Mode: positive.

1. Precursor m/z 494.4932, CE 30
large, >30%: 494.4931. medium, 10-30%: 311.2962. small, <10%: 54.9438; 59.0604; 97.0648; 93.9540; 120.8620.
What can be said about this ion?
Best ion formula, uncertain: C32H64NO2+. A better scan would help confirm this. The spectrum may be mixed. RT 947 s.

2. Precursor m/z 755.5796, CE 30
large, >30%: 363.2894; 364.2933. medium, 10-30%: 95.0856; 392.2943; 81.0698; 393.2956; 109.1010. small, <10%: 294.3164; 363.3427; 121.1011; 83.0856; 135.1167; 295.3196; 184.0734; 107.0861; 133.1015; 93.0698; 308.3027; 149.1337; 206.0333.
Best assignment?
Best ion formula, uncertain: C43H81NO7P+. What was isolated is the M+1 isotope of that ion. RT 947 s.

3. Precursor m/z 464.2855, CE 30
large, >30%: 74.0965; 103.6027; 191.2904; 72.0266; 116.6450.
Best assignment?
Best ion formula, uncertain: C22H42NO9+. This ion alone may not settle the call. Much of the strong signal is not assigned to this ion. The spectrum may be mixed. RT 947 s.

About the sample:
Acquired on: Thermo Orbitrap ID-X Tribrid
Study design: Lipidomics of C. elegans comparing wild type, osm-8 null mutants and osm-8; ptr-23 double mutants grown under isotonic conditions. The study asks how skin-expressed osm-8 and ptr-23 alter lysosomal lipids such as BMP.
Run type: pooled QC
Method: positive mode lipidomics, C18
Sample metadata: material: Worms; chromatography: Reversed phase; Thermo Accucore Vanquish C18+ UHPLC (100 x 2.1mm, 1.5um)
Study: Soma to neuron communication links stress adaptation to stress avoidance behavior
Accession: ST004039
